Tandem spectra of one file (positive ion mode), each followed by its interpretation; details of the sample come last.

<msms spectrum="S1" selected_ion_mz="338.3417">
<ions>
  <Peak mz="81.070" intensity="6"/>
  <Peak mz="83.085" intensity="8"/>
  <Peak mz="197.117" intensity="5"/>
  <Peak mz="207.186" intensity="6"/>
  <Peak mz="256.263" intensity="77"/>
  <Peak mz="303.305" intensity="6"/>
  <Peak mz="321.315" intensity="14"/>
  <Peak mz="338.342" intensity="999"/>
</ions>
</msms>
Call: Likely formula C22H43NO ([M+H]+, ion C22H44NO+). tR 11.5 min. Collision energy 21.
Structure candidates for C22H43NO [M+H]+, most likely first: 0.11 N-cyclohexylhexadecanamide, CCCCCCCCCCCCCCCC(=O)NC1CCCCC1 | 0.89 none of these
Fragment ions: m/z 81.070 C6H9+ | m/z 83.085 C6H11+ | m/z 256.263 C16H34NO+ loss of C6H10 | m/z 303.305 C22H39+ loss of H2O + NH3 | m/z 321.315 C22H41O+ loss of NH3 | m/z 338.342 C22H44NO+ precursor

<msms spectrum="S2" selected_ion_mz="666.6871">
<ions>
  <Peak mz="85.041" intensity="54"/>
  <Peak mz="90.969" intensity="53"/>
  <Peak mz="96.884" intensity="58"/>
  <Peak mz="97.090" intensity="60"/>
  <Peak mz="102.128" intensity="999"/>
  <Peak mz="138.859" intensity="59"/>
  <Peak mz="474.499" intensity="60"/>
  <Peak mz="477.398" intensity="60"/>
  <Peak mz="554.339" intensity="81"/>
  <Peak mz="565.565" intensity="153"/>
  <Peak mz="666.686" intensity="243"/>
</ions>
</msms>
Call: Formula candidates: C42H88N3O2+, score 0.18. tR 11.5 min. Collision energy 21.

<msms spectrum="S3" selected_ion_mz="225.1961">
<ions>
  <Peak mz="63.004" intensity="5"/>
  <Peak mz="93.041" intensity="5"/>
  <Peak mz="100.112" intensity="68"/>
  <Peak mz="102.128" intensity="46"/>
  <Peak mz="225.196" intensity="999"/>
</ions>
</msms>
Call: Likely formula C13H24N2O ([M+H]+, ion C13H25N2O+). tR 11.6 min. Collision energy 21.
Structure candidates for C13H24N2O [M+H]+, most likely first: 0.36 Dicyclohexylurea, O=C(NC1CCCCC1)NC1CCCCC1 | 0.64 none of these
Fragment ions: m/z 100.112 C6H14N+ | m/z 102.128 C6H16N+ | m/z 225.196 C13H25N2O+ precursor

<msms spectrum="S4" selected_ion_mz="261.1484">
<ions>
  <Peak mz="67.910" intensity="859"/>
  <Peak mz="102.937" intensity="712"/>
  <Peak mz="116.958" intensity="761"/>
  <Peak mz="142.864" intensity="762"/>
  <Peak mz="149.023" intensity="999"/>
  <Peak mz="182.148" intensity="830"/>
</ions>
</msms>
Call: Ion formula probably C16H21O3+. tR 11.6 min. Collision energy 21.

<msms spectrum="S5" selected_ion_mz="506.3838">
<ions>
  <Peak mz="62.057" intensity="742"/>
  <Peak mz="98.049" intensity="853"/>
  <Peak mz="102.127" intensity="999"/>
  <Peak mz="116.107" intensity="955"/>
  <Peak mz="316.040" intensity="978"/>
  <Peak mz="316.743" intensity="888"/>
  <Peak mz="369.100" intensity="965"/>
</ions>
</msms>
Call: Ion formula probably C30H52NO5+. Much of the strong signal is not assigned to this ion. tR 11.6 min. Collision energy 21.

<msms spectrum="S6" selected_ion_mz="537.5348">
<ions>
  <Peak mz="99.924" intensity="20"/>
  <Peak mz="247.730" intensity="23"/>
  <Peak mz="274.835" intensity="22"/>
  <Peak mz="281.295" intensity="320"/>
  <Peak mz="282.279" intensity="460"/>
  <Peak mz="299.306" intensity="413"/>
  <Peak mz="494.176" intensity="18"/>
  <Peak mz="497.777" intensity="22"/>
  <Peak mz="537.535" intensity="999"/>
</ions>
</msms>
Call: [M+H]+ of C34H68N2O2; probably N-[2-(hexadecanoylamino)ethyl]hexadecanamide, CCCCCCCCCCCCCCCC(=O)NCCNC(=O)CCCCCCCCCCCCCCC or a near isomer. Class: Fatty Acyls. tR 11.6 min. Collision energy 21.
Structure candidates for C34H68N2O2 [M+H]+, most likely first: 0.72 N-[2-(hexadecanoylamino)ethyl]hexadecanamide, CCCCCCCCCCCCCCCC(=O)NCCNC(=O)CCCCCCCCCCCCCCC | 0.04 2-hexyl-N-[2-(2-hexyldecanoylamino)ethyl]decanamide, CCCCCCCCC(CCCCCC)C(=O)NCCNC(=O)C(CCCCCC)CCCCCCCC | 0.24 none of these
Fragment ions: m/z 281.295 C18H37N2+ | m/z 282.279 C18H36NO+ | m/z 299.306 C18H39N2O+ | m/z 537.535 C34H69N2O2+ precursor

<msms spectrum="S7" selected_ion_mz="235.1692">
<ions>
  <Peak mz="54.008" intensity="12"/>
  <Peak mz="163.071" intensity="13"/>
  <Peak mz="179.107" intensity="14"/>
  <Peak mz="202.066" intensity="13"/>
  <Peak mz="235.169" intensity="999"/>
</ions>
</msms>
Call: Ion formula probably C15H23O2+. tR 11.6 min. Collision energy 21.

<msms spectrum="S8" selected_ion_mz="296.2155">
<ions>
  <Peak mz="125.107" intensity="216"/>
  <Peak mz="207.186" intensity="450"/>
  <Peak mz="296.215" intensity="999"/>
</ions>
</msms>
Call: Ion formula probably C16H30N3S+. tR 11.6 min. Collision energy 21.
Fragment ions: m/z 125.107 C7H13N2+ | m/z 207.186 C13H23N2+ loss of C3H7NS | m/z 296.215 C16H30N3S+ precursor

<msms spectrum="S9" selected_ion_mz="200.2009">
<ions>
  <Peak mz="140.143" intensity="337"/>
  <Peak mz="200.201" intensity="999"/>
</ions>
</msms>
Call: Likely formula C12H25NO ([M+H]+, ion C12H26NO+). tR 11.6 min. Collision energy 21.
Fragment ions: m/z 140.143 C9H18N+ loss of C3H8O | m/z 200.201 C12H26NO+ precursor

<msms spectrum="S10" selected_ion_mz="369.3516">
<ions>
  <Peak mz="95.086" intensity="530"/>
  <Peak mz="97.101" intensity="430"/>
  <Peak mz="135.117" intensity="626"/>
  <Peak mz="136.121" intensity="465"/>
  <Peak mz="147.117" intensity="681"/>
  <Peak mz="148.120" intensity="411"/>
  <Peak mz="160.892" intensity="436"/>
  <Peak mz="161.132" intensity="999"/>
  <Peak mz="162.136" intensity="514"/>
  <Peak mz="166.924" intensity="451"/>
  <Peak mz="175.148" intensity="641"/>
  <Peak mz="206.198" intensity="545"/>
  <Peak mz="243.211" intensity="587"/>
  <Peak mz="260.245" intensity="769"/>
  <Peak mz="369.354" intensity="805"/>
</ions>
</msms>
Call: Ion formula probably C27H45+. tR 11.6 min. Collision energy 21.
Fragment ions: m/z 95.086 C7H11+ | m/z 97.101 C7H13+ | m/z 135.117 C10H15+ | m/z 147.117 C11H15+ | m/z 161.132 C12H17+ | m/z 175.148 C13H19+ | m/z 243.211 C18H27+ | m/z 369.354 C27H45+ precursor

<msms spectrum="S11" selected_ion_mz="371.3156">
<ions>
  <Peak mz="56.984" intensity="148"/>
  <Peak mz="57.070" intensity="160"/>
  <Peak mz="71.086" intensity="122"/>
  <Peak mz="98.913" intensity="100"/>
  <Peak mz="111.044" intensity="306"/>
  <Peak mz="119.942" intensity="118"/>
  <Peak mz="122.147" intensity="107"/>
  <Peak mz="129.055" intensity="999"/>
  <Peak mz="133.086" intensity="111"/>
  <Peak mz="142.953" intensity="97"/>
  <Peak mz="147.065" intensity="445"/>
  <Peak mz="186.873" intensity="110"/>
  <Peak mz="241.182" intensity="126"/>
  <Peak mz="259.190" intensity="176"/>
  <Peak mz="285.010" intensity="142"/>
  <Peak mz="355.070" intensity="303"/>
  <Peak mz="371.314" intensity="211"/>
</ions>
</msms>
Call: Likely Di(2-ethylhexyl) adipate, CCCCC(CC)COC(=O)CCCCC(=O)OCC(CC)CCCC (C22H42O4, [M+H]+). Class: Fatty Acyls. tR 11.6 min. Collision energy 21.
Structure candidates for C22H42O4 [M+H]+, most likely first: 0.87 Di(2-ethylhexyl) adipate, CCCCC(CC)COC(=O)CCCCC(=O)OCC(CC)CCCC | 0.03 Dioctyl adipate, CCCCCCCCOC(=O)CCCCC(=O)OCCCCCCCC | 0.10 none of these
Fragment ions: m/z 57.070 C4H9+ from *CCCC | m/z 71.086 C5H11+ | m/z 111.044 C6H7O2+ | m/z 129.055 C6H9O3+ | m/z 147.065 C6H11O4+ | m/z 259.190 C14H27O4+ from *OC(=O)CCCCC(=O)OCC(CC)CCCC | m/z 371.314 C22H43O4+ precursor

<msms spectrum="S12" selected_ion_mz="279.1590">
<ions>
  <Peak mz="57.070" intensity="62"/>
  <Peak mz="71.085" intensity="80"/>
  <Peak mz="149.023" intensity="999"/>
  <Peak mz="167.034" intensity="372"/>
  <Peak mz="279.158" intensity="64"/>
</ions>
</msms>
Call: Tentatively MEHP, CCCCC(CC)COC(=O)c1ccccc1C(=O)O (C16H22O4, [M+H]+). Class: Benzene and substituted derivatives. tR 11.6 min. Collision energy 21.
Structure candidates for C16H22O4 [M+H]+, most likely first: 0.67 MEHP, CCCCC(CC)COC(=O)c1ccccc1C(=O)O | 0.04 Octyl hydrogen phthalate, CCCCCCCCOC(=O)c1ccccc1C(=O)O | 0.29 none of these
Fragment ions: m/z 57.070 C4H9+ | m/z 71.085 C5H11+ | m/z 149.023 C8H5O3+ | m/z 167.034 C8H7O4+ | m/z 279.158 C16H23O4+ precursor

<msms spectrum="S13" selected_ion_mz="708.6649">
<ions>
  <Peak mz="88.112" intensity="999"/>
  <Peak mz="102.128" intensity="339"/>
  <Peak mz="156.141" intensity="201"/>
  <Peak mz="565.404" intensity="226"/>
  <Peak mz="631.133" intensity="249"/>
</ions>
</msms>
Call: Ion formula probably C48H86NO2+. tR 11.6 min. Collision energy 21.

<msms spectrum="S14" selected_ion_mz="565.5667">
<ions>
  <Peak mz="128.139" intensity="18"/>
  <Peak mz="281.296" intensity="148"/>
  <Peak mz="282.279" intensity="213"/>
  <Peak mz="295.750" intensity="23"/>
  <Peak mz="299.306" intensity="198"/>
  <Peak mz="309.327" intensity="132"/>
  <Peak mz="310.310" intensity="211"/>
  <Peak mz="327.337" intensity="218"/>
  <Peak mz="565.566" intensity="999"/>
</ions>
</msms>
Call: [M+H]+ of C36H72N2O2; probably N-[2-(hexadecanoylamino)ethyl]octadecanamide, CCCCCCCCCCCCCCCCCC(=O)NCCNC(=O)CCCCCCCCCCCCCCC or a near isomer. Class: Fatty Acyls. tR 11.6 min. Collision energy 21.
Structure candidates for C36H72N2O2 [M+H]+, most likely first: 0.72 N-[2-(hexadecanoylamino)ethyl]octadecanamide, CCCCCCCCCCCCCCCCCC(=O)NCCNC(=O)CCCCCCCCCCCCCCC | 0.28 none of these
Fragment ions: m/z 281.296 C18H37N2+ | m/z 282.279 C18H36NO+ | m/z 299.306 C18H39N2O+ | m/z 309.327 C20H41N2+ | m/z 310.310 C20H40NO+ | m/z 327.337 C20H43N2O+ | m/z 565.566 C36H73N2O2+ precursor

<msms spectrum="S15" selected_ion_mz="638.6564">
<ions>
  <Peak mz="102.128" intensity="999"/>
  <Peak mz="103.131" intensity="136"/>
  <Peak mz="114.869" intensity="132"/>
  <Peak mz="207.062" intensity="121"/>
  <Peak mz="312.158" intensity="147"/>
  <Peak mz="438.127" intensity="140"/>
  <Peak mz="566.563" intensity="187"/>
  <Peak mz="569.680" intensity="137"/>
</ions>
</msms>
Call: Formula candidates: C40H84N3O2+, score 0.11. tR 11.6 min. Collision energy 21.

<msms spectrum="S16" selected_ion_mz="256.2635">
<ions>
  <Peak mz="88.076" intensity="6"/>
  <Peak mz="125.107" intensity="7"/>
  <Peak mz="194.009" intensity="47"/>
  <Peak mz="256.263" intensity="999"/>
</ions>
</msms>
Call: Ion formula C16H34NO+; adduct and structure open. May be an in-source fragment. tR 11.7 min. Collision energy 21.

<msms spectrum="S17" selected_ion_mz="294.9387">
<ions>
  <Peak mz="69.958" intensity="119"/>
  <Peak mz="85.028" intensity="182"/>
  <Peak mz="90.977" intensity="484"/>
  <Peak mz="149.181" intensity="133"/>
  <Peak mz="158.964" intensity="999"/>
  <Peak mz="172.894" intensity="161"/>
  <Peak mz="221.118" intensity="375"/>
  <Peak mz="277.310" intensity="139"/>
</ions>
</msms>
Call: Reads as inorganic or metal-containing ion. tR 11.7 min. Collision energy 21.

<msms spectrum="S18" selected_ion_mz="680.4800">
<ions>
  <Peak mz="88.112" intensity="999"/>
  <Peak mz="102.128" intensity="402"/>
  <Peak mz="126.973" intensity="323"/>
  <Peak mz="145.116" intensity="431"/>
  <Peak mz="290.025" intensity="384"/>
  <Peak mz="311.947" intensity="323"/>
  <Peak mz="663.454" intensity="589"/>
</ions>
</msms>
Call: Ion formula probably C42H67NO4P+. Another ion of the same compound would help confirm this. tR 11.7 min. Collision energy 21.
Fragment ions: m/z 663.454 C42H64O4P+ loss of NH3

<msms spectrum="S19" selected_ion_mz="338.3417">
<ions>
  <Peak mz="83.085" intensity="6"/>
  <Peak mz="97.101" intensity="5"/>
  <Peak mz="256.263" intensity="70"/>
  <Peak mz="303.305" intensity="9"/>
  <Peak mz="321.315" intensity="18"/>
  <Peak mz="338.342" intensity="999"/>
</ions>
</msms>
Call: Likely formula C22H43NO ([M+H]+, ion C22H44NO+). tR 11.7 min. Collision energy 21.
Structure candidates for C22H43NO [M+H]+, most likely first: 0.11 N-cyclohexylhexadecanamide, CCCCCCCCCCCCCCCC(=O)NC1CCCCC1 | 0.89 none of these
Fragment ions: m/z 83.085 C6H11+ | m/z 97.101 C7H13+ | m/z 256.263 C16H34NO+ loss of C6H10 | m/z 303.305 C22H39+ loss of H2O + NH3 | m/z 321.315 C22H41O+ loss of NH3 | m/z 338.342 C22H44NO+ precursor

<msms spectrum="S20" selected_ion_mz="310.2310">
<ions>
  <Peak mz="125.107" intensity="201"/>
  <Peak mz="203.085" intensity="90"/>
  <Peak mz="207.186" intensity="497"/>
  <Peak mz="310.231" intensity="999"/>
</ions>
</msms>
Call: Tentatively N,N'-dicyclohexylthiomorpholine-4-carboximidamide, C1CCC(N=C(NC2CCCCC2)N2CCSCC2)CC1 (C17H31N3S, [M+H]+). This scan alone may not settle the call. tR 11.7 min. Collision energy 21.
Structure candidates for C17H31N3S [M+H]+, most likely first: 0.52 N,N'-dicyclohexylthiomorpholine-4-carboximidamide, C1CCC(N=C(NC2CCCCC2)N2CCSCC2)CC1 | 0.48 none of these
Fragment ions: m/z 125.107 C7H13N2+ | m/z 207.186 C13H23N2+ | m/z 310.231 C17H32N3S+ precursor

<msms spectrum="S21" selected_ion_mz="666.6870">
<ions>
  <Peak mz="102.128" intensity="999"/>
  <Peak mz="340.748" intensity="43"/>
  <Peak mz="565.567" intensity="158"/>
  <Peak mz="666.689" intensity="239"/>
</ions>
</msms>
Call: Formula candidates: C42H88N3O2+, score 0.18. tR 11.7 min. Collision energy 21.

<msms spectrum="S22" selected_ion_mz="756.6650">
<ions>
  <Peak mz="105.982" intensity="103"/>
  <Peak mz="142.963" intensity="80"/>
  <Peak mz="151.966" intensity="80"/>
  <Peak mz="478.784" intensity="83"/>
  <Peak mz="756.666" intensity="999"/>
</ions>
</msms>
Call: Reads as siloxane background ion. This scan alone may not settle the call. tR 11.7 min. Collision energy 21.

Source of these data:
Source: Homo sapiens; human cytomegalovirus
Instrument: Thermo Orbitrap Exploris 240
Preparation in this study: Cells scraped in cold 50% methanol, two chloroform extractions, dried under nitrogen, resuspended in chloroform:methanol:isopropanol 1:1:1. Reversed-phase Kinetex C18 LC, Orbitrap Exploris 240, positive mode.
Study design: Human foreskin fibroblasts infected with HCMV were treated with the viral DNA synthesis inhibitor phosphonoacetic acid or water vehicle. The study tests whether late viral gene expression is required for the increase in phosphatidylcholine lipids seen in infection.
This injection: strain: primary human foreskin fibroblasts (HFF); treatment: HCMV infection with vehicle (water); time: 72 hours post infection; method: positive mode, reversed phase C18; material: cultured primary fibroblast cells
Dataset: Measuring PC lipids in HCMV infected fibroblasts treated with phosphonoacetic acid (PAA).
